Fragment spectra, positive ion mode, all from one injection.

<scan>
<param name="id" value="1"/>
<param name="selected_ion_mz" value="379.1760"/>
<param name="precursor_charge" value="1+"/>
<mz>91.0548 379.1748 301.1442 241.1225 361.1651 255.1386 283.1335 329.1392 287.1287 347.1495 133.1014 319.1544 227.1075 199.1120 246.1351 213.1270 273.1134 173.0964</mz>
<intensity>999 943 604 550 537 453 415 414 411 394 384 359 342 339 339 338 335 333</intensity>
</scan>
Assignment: Ion C20H27O7+, likely [M+H]+ of C20H26O7; structure open. Confidence 0.89. RT = 253 s.
Peak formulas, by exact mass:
  379.1748 C20H27O7+ precursor
  361.1651 C20H25O6+ (loss of H2O)
  347.1495 C19H23O6+ (loss of CH4O)
  329.1392 C19H21O5+ (loss of CH6O2)
  319.1544 C18H23O5+ (loss of C2H4O2)
  301.1442 C18H21O4+ (loss of C2H6O3)
  287.1287 C17H19O4+ (loss of C3H8O3)
  283.1335 C18H19O3+ (loss of C2H8O4)
  273.1134 C16H17O4+
  255.1386 C17H19O2+
  241.1225 C16H17O2+
  227.1075 C15H15O2+
  213.1270 C15H17O+
  199.1120 C14H15O+
  173.0964 C12H13O+
  133.1014 C10H13+
  91.0548 C7H7+

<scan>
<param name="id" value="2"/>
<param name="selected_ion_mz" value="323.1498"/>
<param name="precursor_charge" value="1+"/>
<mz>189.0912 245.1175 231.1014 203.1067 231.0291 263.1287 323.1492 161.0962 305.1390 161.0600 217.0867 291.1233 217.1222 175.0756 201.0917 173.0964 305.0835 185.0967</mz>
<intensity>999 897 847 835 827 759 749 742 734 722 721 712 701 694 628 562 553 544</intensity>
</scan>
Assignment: Ion C17H23O6+, likely [M+H]+ of C17H22O6; structure open. Confidence 0.85. RT = 256 s.
Peak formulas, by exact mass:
  323.1492 C17H23O6+ precursor
  305.1390 C17H21O5+ (loss of H2O)
  291.1233 C16H19O5+ (loss of CH4O)
  263.1287 C15H19O4+ (loss of C2H4O2)
  245.1175 C15H17O3+ (loss of C2H6O3)
  231.1014 C14H15O3+ (loss of C3H8O3)
  217.1222 C14H17O2+
  217.0867 C13H13O3+
  203.1067 C13H15O2+
  201.0917 C13H13O2+
  189.0912 C12H13O2+
  185.0967 C13H13O+
  175.0756 C11H11O2+
  173.0964 C12H13O+
  161.0962 C11H13O+
  161.0600 C10H9O2+

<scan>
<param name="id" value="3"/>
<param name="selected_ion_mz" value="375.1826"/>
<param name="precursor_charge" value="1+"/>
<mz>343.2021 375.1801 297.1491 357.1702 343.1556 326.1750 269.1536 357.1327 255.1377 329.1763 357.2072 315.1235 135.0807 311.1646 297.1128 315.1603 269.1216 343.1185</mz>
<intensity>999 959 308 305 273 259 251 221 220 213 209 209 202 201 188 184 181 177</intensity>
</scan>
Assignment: Tentative composition C21H27O6+. This scan alone may not settle the call. Confidence 0.90. RT = 263 s.
Candidates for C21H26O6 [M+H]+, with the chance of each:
  2-Desmethylquassin, COC1=C(C)C2CC(=O)OC3CC4C(C)C=C(O)C(=O)C4(C)C(C1=O)C32C 0.10
  other 0.90
Peak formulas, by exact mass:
  375.1801 C21H27O6+ precursor
  357.1702 C21H25O5+ (loss of H2O)
  343.1556 C20H23O5+ (loss of CH4O)
  329.1763 C20H25O4+ (loss of CH2O2)
  315.1603 C19H23O4+ (loss of C2H4O2)
  315.1235 C18H19O5+ (loss of C3H8O)
  311.1646 C20H23O3+ (loss of CH2O2 + H2O)
  297.1491 C19H21O3+ (loss of C2H6O3)
  297.1128 C18H17O4+ (loss of C3H10O2)
  269.1536 C18H21O2+
  255.1377 C17H19O2+
  135.0807 C9H11O+

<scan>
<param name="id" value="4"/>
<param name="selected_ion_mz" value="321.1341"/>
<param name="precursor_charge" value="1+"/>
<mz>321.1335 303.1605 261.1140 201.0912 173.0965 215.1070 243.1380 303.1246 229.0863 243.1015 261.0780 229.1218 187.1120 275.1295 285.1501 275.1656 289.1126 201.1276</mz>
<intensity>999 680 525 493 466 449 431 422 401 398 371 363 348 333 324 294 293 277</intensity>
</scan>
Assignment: Ion C17H21O6+, likely [M+H]+ of C17H20O6; structure open. This scan alone may not settle the call. Confidence 0.83. RT = 243 s.
Peak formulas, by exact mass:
  321.1335 C17H21O6+ precursor
  303.1246 C17H19O5+ (loss of H2O)
  275.1295 C16H19O4+ (loss of CH2O2)
  261.1140 C15H17O4+ (loss of C2H4O2)
  261.0780 C14H13O5+ (loss of C3H8O)
  243.1380 C16H19O2+ (loss of CH2O4)
  243.1015 C15H15O3+ (loss of C2H6O3)
  229.0863 C14H13O3+ (loss of C3H8O3)
  215.1070 C14H15O2+
  201.1276 C14H17O+
  201.0912 C13H13O2+
  187.1120 C13H15O+
  173.0965 C12H13O+

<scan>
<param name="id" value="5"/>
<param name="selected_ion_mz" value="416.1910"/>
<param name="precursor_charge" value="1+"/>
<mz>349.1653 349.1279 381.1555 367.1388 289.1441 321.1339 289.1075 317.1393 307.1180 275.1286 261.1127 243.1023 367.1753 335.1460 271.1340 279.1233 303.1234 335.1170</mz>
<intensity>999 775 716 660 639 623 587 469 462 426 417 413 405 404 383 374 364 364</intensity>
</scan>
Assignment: Ion C19H30NO9+, likely [M+NH4]+ of C19H26O9; structure open. Confidence 0.93. RT = 251 s.
Peak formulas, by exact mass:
  381.1555 C19H25O8+ (loss of H2O + NH3)
  367.1388 C18H23O8+ (loss of CH7NO)
  349.1279 C18H21O7+ (loss of CH9NO2)
  321.1339 C17H21O6+ (loss of C2H9NO3)
  317.1393 C18H21O5+ (loss of CH9NO4)
  307.1180 C16H19O6+
  303.1234 C17H19O5+
  289.1441 C17H21O4+
  289.1075 C16H17O5+
  279.1233 C15H19O5+
  275.1286 C16H19O4+
  271.1340 C17H19O3+

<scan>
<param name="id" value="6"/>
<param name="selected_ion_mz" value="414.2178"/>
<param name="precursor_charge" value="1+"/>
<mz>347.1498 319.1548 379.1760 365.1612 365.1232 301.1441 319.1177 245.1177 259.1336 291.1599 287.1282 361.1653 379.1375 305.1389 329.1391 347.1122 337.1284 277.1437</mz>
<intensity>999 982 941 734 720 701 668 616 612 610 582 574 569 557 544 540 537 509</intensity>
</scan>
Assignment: Likely calcium adduct ion: CaC16H39N2O5Cl+. Confidence 0.52. RT = 255 s

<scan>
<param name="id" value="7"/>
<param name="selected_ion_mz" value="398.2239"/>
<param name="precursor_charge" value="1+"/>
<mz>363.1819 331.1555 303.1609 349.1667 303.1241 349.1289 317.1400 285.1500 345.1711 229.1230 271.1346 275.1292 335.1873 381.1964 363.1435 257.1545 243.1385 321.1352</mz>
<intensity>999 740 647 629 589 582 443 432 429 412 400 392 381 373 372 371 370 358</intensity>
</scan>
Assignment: Likely calcium adduct ion: CaC16H39N2O4Cl+. Confidence 0.50. RT = 266 s

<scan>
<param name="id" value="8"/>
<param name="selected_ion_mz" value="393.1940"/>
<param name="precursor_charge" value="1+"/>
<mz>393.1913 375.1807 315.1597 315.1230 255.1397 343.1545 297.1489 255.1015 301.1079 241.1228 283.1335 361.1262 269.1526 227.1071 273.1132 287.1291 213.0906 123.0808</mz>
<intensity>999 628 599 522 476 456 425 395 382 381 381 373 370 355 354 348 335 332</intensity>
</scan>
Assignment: Ion C21H29O7+, likely [M+H]+ of C21H28O7; structure open. Confidence 0.84. RT = 253 s.
Peak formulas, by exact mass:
  393.1913 C21H29O7+ precursor
  375.1807 C21H27O6+ (loss of H2O)
  343.1545 C20H23O5+ (loss of CH6O2)
  315.1597 C19H23O4+ (loss of C2H6O3)
  315.1230 C18H19O5+ (loss of C3H10O2)
  297.1489 C19H21O3+ (loss of C2H8O4)
  287.1291 C17H19O4+
  283.1335 C18H19O3+
  273.1132 C16H17O4+
  255.1397 C17H19O2+
  241.1228 C16H17O2+
  227.1071 C15H15O2+
  213.0906 C14H13O2+
  123.0808 C8H11O+

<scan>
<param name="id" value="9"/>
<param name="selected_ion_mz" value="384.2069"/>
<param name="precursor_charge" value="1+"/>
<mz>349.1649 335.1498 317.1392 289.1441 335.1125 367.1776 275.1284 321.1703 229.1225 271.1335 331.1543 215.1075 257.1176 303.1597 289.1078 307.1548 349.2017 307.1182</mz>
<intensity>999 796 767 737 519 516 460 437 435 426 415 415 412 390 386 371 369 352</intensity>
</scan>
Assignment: Reads as metal adduct ion. Confidence 0.76. RT = 260 s

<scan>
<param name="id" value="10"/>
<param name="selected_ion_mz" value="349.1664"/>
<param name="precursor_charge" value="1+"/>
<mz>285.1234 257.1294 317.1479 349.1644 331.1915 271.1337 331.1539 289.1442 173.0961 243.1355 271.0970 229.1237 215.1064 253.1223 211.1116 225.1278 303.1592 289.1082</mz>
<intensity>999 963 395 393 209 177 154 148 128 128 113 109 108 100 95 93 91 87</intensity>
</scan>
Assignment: Ion C19H25O6+, likely [M+H]+ of C19H24O6; structure open. Much of the strong signal is not assigned to this ion. RT = 255 s

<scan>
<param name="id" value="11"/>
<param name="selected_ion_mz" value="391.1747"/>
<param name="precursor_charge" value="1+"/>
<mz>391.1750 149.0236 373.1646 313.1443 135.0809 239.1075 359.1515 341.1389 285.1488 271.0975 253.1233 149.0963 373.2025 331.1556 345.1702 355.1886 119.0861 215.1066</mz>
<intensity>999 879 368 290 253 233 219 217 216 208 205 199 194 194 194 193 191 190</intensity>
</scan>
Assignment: Ion C21H27O7+, likely [M+H]+ of C21H26O7; structure open. Confidence 0.84. RT = 253 s.
Candidates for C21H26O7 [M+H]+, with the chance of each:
  COC1=CC(O)C2CC3OC(=O)CC4C(C)=C(OC)C(=O)C(C2(C)C1=O)C34C 0.10
  Salvinorin B, COC(=O)C1CC(O)C(=O)C2C1(C)CCC1C(=O)OC(c3ccoc3)CC12C 0.08
  COC1=CCC2CC3OC(=O)CC4(O)C(C)=C(OC)C(=O)C(C2(C)C1=O)C34C (in silico) 0.05
  COC1=CCC2CC3OC(=O)CC4C(CO)=C(OC)C(=O)C(C2(C)C1=O)C34C 0.03
  other 0.74
Peak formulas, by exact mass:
  391.1750 C21H27O7+ precursor
  373.1646 C21H25O6+ (loss of H2O)
  359.1515 C20H23O6+ (loss of CH4O)
  345.1702 C20H25O5+ (loss of CH2O2)
  341.1389 C20H21O5+ (loss of CH6O2)
  331.1556 C19H23O5+ (loss of C2H4O2)
  313.1443 C19H21O4+ (loss of C2H6O3)
  285.1488 C18H21O3+
  271.0975 C16H15O4+
  253.1233 C17H17O2+
  239.1075 C16H15O2+
  215.1066 C14H15O2+
  149.0963 C10H13O+
  149.0236 C8H5O3+
  135.0809 C9H11O+
  119.0861 C9H11+

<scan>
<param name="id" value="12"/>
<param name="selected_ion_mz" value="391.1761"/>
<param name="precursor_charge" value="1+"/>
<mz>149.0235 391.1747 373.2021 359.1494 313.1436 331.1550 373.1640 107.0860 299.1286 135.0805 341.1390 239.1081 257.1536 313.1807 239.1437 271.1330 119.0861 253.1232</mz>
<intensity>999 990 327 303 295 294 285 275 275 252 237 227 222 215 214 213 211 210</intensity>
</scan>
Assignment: Ion C21H27O7+, likely [M+H]+ of C21H26O7; structure open. Confidence 0.87. RT = 269 s.
Candidates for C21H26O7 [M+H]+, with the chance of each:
  Salvinorin B, COC(=O)C1CC(O)C(=O)C2C1(C)CCC1C(=O)OC(c3ccoc3)CC12C 0.46
  other 0.54
Peak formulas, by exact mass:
  391.1747 C21H27O7+ precursor
  373.1640 C21H25O6+ (loss of H2O)
  359.1494 C20H23O6+ (loss of CH4O)
  341.1390 C20H21O5+ (loss of CH6O2)
  331.1550 C19H23O5+ (loss of C2H4O2)
  313.1807 C20H25O3+ (loss of CH2O4)
  313.1436 C19H21O4+ (loss of C2H6O3)
  299.1286 C18H19O4+ (loss of C3H8O3)
  271.1330 C17H19O3+
  257.1536 C17H21O2+
  253.1232 C17H17O2+
  239.1437 C17H19O+
  239.1081 C16H15O2+
  149.0235 C8H5O3+
  135.0805 C9H11O+
  119.0861 C9H11+
  107.0860 C8H11+

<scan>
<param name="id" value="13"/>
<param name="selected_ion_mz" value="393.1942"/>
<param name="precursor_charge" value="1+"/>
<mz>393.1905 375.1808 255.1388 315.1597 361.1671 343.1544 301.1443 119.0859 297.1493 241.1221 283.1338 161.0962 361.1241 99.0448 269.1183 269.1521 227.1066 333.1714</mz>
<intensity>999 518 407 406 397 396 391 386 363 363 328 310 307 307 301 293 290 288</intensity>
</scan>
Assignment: Ion C21H29O7+, likely [M+H]+ of C21H28O7; structure open. Confidence 0.83. RT = 266 s.
Peak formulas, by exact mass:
  393.1905 C21H29O7+ precursor
  375.1808 C21H27O6+ (loss of H2O)
  361.1671 C20H25O6+ (loss of CH4O)
  343.1544 C20H23O5+ (loss of CH6O2)
  333.1714 C19H25O5+ (loss of C2H4O2)
  315.1597 C19H23O4+ (loss of C2H6O3)
  301.1443 C18H21O4+ (loss of C3H8O3)
  297.1493 C19H21O3+ (loss of C2H8O4)
  283.1338 C18H19O3+
  255.1388 C17H19O2+
  241.1221 C16H17O2+
  227.1066 C15H15O2+
  161.0962 C11H13O+
  119.0859 C9H11+
  99.0448 C5H7O2+

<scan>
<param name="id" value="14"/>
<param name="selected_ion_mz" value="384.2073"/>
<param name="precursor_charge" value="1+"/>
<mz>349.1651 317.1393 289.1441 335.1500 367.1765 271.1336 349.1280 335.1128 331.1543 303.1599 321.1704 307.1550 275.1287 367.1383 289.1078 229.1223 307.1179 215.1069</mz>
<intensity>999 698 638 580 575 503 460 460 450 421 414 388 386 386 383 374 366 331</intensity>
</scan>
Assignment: Reads as metal adduct ion. Confidence 0.76. RT = 249 s

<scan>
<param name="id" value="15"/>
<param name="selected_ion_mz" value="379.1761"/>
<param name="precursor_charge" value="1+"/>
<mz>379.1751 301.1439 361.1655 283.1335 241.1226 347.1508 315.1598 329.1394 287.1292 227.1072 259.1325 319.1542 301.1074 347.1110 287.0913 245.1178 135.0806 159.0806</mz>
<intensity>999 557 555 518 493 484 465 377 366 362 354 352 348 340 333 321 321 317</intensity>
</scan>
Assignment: Ion C20H27O7+, likely [M+H]+ of C20H26O7; structure open. Confidence 0.90. RT = 247 s.
Peak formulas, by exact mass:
  379.1751 C20H27O7+ precursor
  361.1655 C20H25O6+ (loss of H2O)
  347.1508 C19H23O6+ (loss of CH4O)
  329.1394 C19H21O5+ (loss of CH6O2)
  319.1542 C18H23O5+ (loss of C2H4O2)
  315.1598 C19H23O4+ (loss of CH2O2 + H2O)
  301.1439 C18H21O4+ (loss of C2H6O3)
  301.1074 C17H17O5+ (loss of C3H10O2)
  287.1292 C17H19O4+ (loss of C3H8O3)
  283.1335 C18H19O3+ (loss of C2H8O4)
  259.1325 C16H19O3+
  245.1178 C15H17O3+
  241.1226 C16H17O2+
  227.1072 C15H15O2+
  159.0806 C11H11O+
  135.0806 C9H11O+

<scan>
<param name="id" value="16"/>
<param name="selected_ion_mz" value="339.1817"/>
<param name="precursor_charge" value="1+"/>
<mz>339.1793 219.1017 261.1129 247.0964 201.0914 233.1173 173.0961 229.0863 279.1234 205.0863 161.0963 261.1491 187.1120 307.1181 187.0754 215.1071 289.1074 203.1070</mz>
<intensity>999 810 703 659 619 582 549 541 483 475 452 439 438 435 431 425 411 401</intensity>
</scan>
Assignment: Ion C18H27O6+, likely [M+H]+ of C18H26O6; structure open. Confidence 0.74. RT = 262 s.
Peak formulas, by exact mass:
  339.1793 C18H27O6+ precursor
  279.1234 C15H19O5+ (loss of C3H8O)
  261.1491 C16H21O3+ (loss of C2H6O3)
  261.1129 C15H17O4+ (loss of C3H10O2)
  233.1173 C14H17O3+
  219.1017 C13H15O3+
  205.0863 C12H13O3+
  203.1070 C13H15O2+
  187.1120 C13H15O+
  173.0961 C12H13O+
  161.0963 C11H13O+

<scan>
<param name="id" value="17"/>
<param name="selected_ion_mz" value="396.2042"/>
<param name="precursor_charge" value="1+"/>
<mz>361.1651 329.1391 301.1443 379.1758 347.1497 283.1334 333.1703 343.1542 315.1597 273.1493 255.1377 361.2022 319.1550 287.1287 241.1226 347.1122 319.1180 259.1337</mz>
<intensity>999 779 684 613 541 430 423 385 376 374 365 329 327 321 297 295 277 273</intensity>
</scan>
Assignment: Tentative composition C20H30NO7+. Another ion of the same compound would help confirm this. Confidence 0.53. RT = 260 s.
Peak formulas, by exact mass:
  379.1758 C20H27O7+ (loss of NH3)
  361.1651 C20H25O6+ (loss of H2O + NH3)
  347.1497 C19H23O6+ (loss of CH7NO)
  343.1542 C20H23O5+ (loss of 2 H2O + NH3)
  333.1703 C19H25O5+ (loss of CH5NO2)
  329.1391 C19H21O5+ (loss of CH9NO2)
  319.1550 C18H23O5+ (loss of C2H7NO2)
  319.1180 C17H19O6+ (loss of C3H11NO)
  315.1597 C19H23O4+ (loss of CH7NO3)
  301.1443 C18H21O4+ (loss of C2H9NO3)
  287.1287 C17H19O4+
  283.1334 C18H19O3+
  273.1493 C17H21O3+
  259.1337 C16H19O3+
  255.1377 C17H19O2+

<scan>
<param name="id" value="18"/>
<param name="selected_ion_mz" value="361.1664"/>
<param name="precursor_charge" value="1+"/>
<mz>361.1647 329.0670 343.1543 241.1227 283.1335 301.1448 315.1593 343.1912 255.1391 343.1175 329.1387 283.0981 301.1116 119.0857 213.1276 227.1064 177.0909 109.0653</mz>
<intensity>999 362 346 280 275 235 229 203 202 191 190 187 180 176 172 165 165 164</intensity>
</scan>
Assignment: Ion C20H25O6+, likely [M+H]+ of C20H24O6; structure open. Confidence 0.74. RT = 248 s.
Peak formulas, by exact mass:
  361.1647 C20H25O6+ precursor
  343.1543 C20H23O5+ (loss of H2O)
  329.1387 C19H21O5+ (loss of CH4O)
  315.1593 C19H23O4+ (loss of CH2O2)
  301.1448 C18H21O4+ (loss of C2H4O2)
  283.1335 C18H19O3+ (loss of C2H6O3)
  283.0981 C17H15O4+ (loss of C3H10O2)
  255.1391 C17H19O2+
  241.1227 C16H17O2+
  227.1064 C15H15O2+
  213.1276 C15H17O+
  177.0909 C11H13O2+
  119.0857 C9H11+
  109.0653 C7H9O+

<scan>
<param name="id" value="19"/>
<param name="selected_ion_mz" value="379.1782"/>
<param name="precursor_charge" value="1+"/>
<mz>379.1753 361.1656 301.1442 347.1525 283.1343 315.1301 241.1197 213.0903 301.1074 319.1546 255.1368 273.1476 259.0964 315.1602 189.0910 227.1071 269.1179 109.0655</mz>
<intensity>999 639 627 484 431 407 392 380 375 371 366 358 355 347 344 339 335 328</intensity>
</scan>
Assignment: Ion C20H27O7+, likely [M+H]+ of C20H26O7; structure open. Confidence 0.89. RT = 242 s.
Peak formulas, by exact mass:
  379.1753 C20H27O7+ precursor
  361.1656 C20H25O6+ (loss of H2O)
  347.1525 C19H23O6+ (loss of CH4O)
  319.1546 C18H23O5+ (loss of C2H4O2)
  315.1602 C19H23O4+ (loss of CH2O2 + H2O)
  301.1442 C18H21O4+ (loss of C2H6O3)
  301.1074 C17H17O5+ (loss of C3H10O2)
  283.1343 C18H19O3+ (loss of C2H8O4)
  269.1179 C17H17O3+
  259.0964 C15H15O4+
  227.1071 C15H15O2+
  189.0910 C12H13O2+
  109.0655 C7H9O+

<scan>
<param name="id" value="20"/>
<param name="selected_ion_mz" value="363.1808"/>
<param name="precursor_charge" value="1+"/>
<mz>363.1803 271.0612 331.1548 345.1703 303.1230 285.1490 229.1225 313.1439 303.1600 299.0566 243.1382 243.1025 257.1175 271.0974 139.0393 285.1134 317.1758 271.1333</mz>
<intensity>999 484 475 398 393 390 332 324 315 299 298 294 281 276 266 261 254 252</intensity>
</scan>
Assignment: Ion C20H27O6+, likely [M+H]+ of C20H26O6; structure open. Confidence 0.84. RT = 273 s.
Peak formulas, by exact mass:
  363.1803 C20H27O6+ precursor
  345.1703 C20H25O5+ (loss of H2O)
  331.1548 C19H23O5+ (loss of CH4O)
  317.1758 C19H25O4+ (loss of CH2O2)
  313.1439 C19H21O4+ (loss of CH6O2)
  303.1600 C18H23O4+ (loss of C2H4O2)
  303.1230 C17H19O5+ (loss of C3H8O)
  285.1490 C18H21O3+ (loss of C2H6O3)
  285.1134 C17H17O4+ (loss of C3H10O2)
  271.1333 C17H19O3+ (loss of C3H8O3)
  257.1175 C16H17O3+
  243.1382 C16H19O2+
  243.1025 C15H15O3+
  229.1225 C15H17O2+
  139.0393 C7H7O3+

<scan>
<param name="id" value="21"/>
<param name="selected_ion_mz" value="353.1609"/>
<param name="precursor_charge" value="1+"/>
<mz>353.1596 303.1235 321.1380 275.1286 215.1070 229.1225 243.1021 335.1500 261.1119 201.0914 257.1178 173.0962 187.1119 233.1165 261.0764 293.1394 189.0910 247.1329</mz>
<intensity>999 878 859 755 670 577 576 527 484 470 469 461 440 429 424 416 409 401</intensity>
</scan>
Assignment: Ion C18H25O7+, likely [M+H]+ of C18H24O7; structure open. Confidence 0.85. RT = 241 s.
Peak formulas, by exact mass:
  353.1596 C18H25O7+ precursor
  335.1500 C18H23O6+ (loss of H2O)
  303.1235 C17H19O5+ (loss of CH6O2)
  293.1394 C16H21O5+ (loss of C2H4O2)
  275.1286 C16H19O4+ (loss of C2H6O3)
  261.1119 C15H17O4+ (loss of C3H8O3)
  257.1178 C16H17O3+ (loss of C2H8O4)
  247.1329 C15H19O3+
  243.1021 C15H15O3+
  229.1225 C15H17O2+
  215.1070 C14H15O2+
  201.0914 C13H13O2+
  189.0910 C12H13O2+
  187.1119 C13H15O+
  173.0962 C12H13O+

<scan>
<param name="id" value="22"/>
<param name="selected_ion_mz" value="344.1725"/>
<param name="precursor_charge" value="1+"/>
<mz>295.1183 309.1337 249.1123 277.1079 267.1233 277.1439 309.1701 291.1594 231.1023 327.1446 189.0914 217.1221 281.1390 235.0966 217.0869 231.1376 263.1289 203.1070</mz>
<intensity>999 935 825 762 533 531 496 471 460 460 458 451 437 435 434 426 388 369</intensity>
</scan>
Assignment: Likely calcium adduct ion: CaC13H31NO5Na+. Confidence 0.66. RT = 245 s

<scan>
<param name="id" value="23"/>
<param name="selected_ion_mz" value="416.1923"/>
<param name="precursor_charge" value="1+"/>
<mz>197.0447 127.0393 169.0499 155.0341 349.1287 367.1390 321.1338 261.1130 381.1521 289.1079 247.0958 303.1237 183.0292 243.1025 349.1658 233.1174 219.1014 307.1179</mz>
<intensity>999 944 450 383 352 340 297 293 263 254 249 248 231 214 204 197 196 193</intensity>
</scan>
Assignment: Ion C19H30NO9+, likely [M+NH4]+ of C19H26O9; structure open. This scan alone may not settle the call. Confidence 0.91. RT = 259 s.
Peak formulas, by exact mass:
  367.1390 C18H23O8+ (loss of CH7NO)
  349.1287 C18H21O7+ (loss of CH9NO2)
  321.1338 C17H21O6+ (loss of C2H9NO3)
  307.1179 C16H19O6+
  303.1237 C17H19O5+
  289.1079 C16H17O5+
  233.1174 C14H17O3+
  219.1014 C13H15O3+
  197.0447 C9H9O5+
  183.0292 C8H7O5+
  169.0499 C8H9O4+
  155.0341 C7H7O4+
  127.0393 C6H7O3+

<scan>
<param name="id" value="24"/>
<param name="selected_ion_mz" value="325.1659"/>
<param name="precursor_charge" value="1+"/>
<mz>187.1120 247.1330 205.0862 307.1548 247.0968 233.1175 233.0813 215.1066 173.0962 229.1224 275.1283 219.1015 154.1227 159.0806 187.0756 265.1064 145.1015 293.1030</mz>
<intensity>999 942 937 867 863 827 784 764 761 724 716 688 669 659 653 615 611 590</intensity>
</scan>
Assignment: Ion C17H25O6+, likely [M+H]+ of C17H24O6; structure open. Confidence 0.80. RT = 246 s.
Peak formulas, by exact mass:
  307.1548 C17H23O5+ (loss of H2O)
  275.1283 C16H19O4+ (loss of CH6O2)
  247.1330 C15H19O3+ (loss of C2H6O3)
  247.0968 C14H15O4+ (loss of C3H10O2)
  233.1175 C14H17O3+ (loss of C3H8O3)
  229.1224 C15H17O2+ (loss of C2H8O4)
  219.1015 C13H15O3+
  215.1066 C14H15O2+
  205.0862 C12H13O3+
  187.1120 C13H15O+
  173.0962 C12H13O+
  159.0806 C11H11O+
  145.1015 C11H13+

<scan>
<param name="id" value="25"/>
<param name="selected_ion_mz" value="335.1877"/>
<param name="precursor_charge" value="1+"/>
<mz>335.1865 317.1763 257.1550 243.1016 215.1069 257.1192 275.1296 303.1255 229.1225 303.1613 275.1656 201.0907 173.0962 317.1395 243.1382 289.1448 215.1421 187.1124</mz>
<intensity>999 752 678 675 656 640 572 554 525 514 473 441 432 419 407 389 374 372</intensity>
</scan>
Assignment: Tentative composition C19H27O5+. This scan alone may not settle the call. Confidence 0.85. RT = 270 s.
Peak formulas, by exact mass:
  335.1865 C19H27O5+ precursor
  317.1763 C19H25O4+ (loss of H2O)
  303.1613 C18H23O4+ (loss of CH4O)
  289.1448 C17H21O4+ (loss of C2H6O)
  275.1656 C17H23O3+ (loss of C2H4O2)
  275.1296 C16H19O4+ (loss of C3H8O)
  257.1550 C17H21O2+ (loss of C2H6O3)
  257.1192 C16H17O3+ (loss of C3H10O2)
  243.1382 C16H19O2+ (loss of C3H8O3)
  229.1225 C15H17O2+
  215.1069 C14H15O2+
  201.0907 C13H13O2+
  187.1124 C13H15O+
  173.0962 C12H13O+

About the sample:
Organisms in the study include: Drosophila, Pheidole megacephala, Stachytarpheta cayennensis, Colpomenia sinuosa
Acquired on: Q Exactive
Sample: latitude and longitude as deposited: 21.63 N, 158.04 W; material: seawater dissolved organic matter; method: C18 reverse phase, positive mode, Q Exactive; extract: methanol (100%)
Dataset: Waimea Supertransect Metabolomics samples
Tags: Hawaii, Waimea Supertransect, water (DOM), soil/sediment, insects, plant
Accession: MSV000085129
